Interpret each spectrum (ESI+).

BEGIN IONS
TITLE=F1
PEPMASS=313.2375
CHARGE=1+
79.055 6 C6H7+
81.070 11 C6H9+
91.054 20 C7H7+
93.070 7 C7H9+
95.086 13 C7H11+
107.086 8 C8H11+
109.101 7 C8H13+
119.086 10 C9H11+
121.101 7
133.101 5
135.117 8 C10H15+
137.096 9 C9H13O+
147.117 6 C11H15+
149.023 8
161.133 8 C12H17+
179.143 5 C12H19O+
201.112 7 C10H17O4+
217.195 10 C16H25+
235.206 24 C16H27O+
263.201 100 C17H27O2+
281.212 5 C17H29O3+
299.222 5 C17H31O4+
END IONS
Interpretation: Tentatively the lipid FA 17:2;O2 methyl ester (C18H32O4, [M+H]+). Estimated probability 0.54. Observed at 10.5 min.

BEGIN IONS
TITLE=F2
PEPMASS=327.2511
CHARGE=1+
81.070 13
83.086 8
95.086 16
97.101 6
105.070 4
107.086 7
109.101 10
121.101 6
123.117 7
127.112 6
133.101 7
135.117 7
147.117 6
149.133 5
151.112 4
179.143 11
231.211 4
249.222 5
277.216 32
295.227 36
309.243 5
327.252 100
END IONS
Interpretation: Small ions: 135.117 C10H15+, 127.112 C8H15O+, 123.117 C9H15+, 109.101 C8H13+, 107.086 C8H11+, 105.070 C8H9+, 97.101 C7H13+, 95.086 C7H11+, 83.086 C6H11+, 81.070 C6H9+. Observed at 10.5 min.

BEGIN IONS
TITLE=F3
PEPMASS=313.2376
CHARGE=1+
81.070 4 C6H9+
91.054 9 C7H7+
93.070 5 C7H9+
95.086 11 C7H11+
101.023 10 C4H5O3+
109.101 8 C8H13+
119.086 41 C9H11+
121.101 4
137.096 52 C9H13O+
147.081 5 C10H11O+
155.107 5 C9H15O2+
165.091 8 C10H13O2+
183.102 8 C10H15O3+
201.112 100 C10H17O4+
263.201 13 C17H27O2+
281.211 9 C17H29O3+
299.222 6 C17H31O4+
END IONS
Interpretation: Tentatively the lipid FA 17:2;O2 methyl ester (C18H32O4, [M+H]+). This scan alone may not settle the call. Estimated probability 0.50. Observed at 10.6 min.

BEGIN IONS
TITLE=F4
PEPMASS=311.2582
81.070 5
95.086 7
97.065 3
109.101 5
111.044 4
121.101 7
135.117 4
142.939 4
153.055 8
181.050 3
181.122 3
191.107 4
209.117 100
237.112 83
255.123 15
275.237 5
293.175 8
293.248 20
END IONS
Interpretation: Ion formula C19H35O3+; adduct and structure open. This scan alone may not settle the call. Some main peaks are unassigned, so the spectrum may be mixed. Observed at 10.6 min.

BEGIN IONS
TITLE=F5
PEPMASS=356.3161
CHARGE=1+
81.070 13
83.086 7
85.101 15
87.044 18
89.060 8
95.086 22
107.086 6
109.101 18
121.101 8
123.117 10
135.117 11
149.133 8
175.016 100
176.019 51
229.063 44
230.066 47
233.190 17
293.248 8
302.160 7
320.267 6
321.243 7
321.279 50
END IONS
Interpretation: Best ion formula, uncertain: C21H42NO3+. Observed at 10.6 min.

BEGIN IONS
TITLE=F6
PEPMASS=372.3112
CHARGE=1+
81.070 36 C6H9+
83.086 16 C6H11+
85.101 12 C6H13+
95.086 40 C7H11+
97.101 21 C7H13+
107.086 13 C8H11+
109.101 32 C8H13+
121.101 18
123.117 19 C9H15+
135.117 18 C10H15+
149.133 13 C11H17+
163.148 13 C12H19+
175.016 43
229.062 34
259.243 12 C19H31+
277.217 12 C18H29O2+
277.253 15 C19H33O+
295.264 16 C19H35O2+
305.247 24
323.258 66 C20H35O3+
337.274 14 C21H37O3+
355.204 100
END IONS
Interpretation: C21H42NO4+; most likely C21H38O4 as [M+NH4]+. No structure assigned. Estimated probability 0.99. Observed at 10.7 min.

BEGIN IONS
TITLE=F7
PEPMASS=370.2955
81.070 65 C6H9+
83.086 29 C6H11+
89.060 33
93.070 28 C7H9+
95.086 87 C7H11+
97.101 35 C7H13+
109.101 69 C8H13+
121.065 83 C8H9O+
121.102 29
123.117 44 C9H15+
135.117 26 C10H15+
137.133 41 C10H17+
149.133 26 C11H17+
165.091 54 C10H13O2+
227.128 100 C12H19O4+
307.262 35
317.284 51
325.329 33
335.258 23 C21H35O3+
335.295 95
352.322 24
353.305 38
END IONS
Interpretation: C21H40NO4+; most likely C21H36O4 as [M+NH4]+. No structure assigned. Estimated probability 0.90. Observed at 10.7 min.

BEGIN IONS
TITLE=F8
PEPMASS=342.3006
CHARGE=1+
81.070 9 C6H9+
83.086 4
93.070 3
95.086 15 C7H11+
97.101 5 C7H13+
107.086 4 C8H11+
109.101 11 C8H13+
121.101 6
123.117 5 C9H15+
135.117 6 C10H15+
137.133 4
149.133 5 C11H17+
161.133 3
163.149 3
261.258 6 C19H33+
279.268 3
289.253 9 C20H33O+
307.263 100 C20H35O2+
325.274 17 C20H37O3+
END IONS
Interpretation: Tentatively the lipid FA 20:2;O (C20H36O3, [M+NH4]+). Estimated probability 0.51. Observed at 10.7 min.

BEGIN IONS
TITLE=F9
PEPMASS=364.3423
89.060 66
90.063 5
107.071 6 C4H11O3+
133.086 17
134.089 4
151.097 100 C6H15O4+
195.123 11
196.126 9
241.216 10
364.342 4 C20H46NO4+ (precursor)
END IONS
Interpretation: C20H46NO4+; most likely C20H42O4 as [M+NH4]+. No structure assigned. Estimated probability 0.77. Observed at 10.7 min.
Ranked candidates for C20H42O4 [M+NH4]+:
2-[2-(2-tetradecoxyethoxy)ethoxy]ethanol, CCCCCCCCCCCCCCOCCOCCOCCO: 0.51
2-[2-(2-tetradecan-2-yloxyethoxy)ethoxy]ethanol, CCCCCCCCCCCCC(C)OCCOCCOCCO: 0.05
other: 0.44

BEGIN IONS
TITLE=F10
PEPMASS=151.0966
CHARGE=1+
83.061 3
89.060 100 C4H9O2+
95.086 6
107.070 4
110.071 13
111.079 22
124.087 7
133.086 4
134.071 3
151.098 34 C6H15O4+ (precursor)
END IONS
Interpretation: Likely Triethylene glycol, OCCOCCOCCO (C6H14O4, [M+H]+). Estimated probability 0.77. Observed at 10.7 min.
Ranked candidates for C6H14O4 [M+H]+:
Triethylene glycol, OCCOCCOCCO: 0.77
other: 0.23

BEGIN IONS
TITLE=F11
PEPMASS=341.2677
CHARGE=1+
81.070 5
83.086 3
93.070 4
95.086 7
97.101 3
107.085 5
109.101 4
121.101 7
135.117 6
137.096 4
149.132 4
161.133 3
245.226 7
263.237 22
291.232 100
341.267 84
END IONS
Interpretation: Small ions: 135.117 C10H15+, 95.086 C7H11+. Observed at 10.8 min.

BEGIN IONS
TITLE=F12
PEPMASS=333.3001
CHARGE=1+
89.060 100
107.070 5 C4H11O3+
133.086 14
151.097 82 C6H15O4+
END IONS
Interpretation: Likely 2-[2-(2-tridecoxyethoxy)ethoxy]ethanol, CCCCCCCCCCCCCOCCOCCOCCO or a close isomer (C19H40O4, [M+H]+). Likely class: Organooxygen compounds. Estimated probability 0.70. Observed at 10.9 min.
Ranked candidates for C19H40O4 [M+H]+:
2-[2-(2-tridecoxyethoxy)ethoxy]ethanol, CCCCCCCCCCCCCOCCOCCOCCO: 0.70
other: 0.30

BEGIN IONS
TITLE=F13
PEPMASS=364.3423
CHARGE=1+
87.044 10 C4H7O2+
89.060 50
91.895 5
133.086 10
139.873 4
151.097 100 C6H15O4+
151.199 4
325.879 5
END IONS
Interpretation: C20H46NO4+; most likely C20H42O4 as [M+NH4]+. No structure assigned. Estimated probability 0.78. Observed at 10.9 min.
Ranked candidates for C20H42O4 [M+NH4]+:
2-[2-(2-tetradecoxyethoxy)ethoxy]ethanol, CCCCCCCCCCCCCCOCCOCCOCCO: 0.51
2-[2-(2-tetradecan-2-yloxyethoxy)ethoxy]ethanol, CCCCCCCCCCCCC(C)OCCOCCOCCO: 0.05
other: 0.44

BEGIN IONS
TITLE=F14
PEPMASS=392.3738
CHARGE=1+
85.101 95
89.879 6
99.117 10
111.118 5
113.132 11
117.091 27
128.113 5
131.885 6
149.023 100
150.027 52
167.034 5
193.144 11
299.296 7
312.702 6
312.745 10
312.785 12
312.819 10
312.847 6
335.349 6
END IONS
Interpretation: C22H50NO4+; most likely C22H46O4 as [M+NH4]+. No structure assigned. Observed at 11.8 min.

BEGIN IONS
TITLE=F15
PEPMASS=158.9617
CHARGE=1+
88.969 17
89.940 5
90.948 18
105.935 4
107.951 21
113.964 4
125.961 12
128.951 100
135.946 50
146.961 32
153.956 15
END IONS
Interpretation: Reads as inorganic or metal-containing ion. Estimated probability 0.80. Observed at 13.3 min.

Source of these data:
Source given for the study: Ocean Environmental Samples
Mass spectrometer: Q Exactive
Study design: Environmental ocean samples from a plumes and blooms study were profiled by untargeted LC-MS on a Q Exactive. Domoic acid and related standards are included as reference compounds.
Method: Q Exactive LC-MS
Project: 220420 PlumesBlooms EnvMetabOrbi
Keywords: Ocean
Accession: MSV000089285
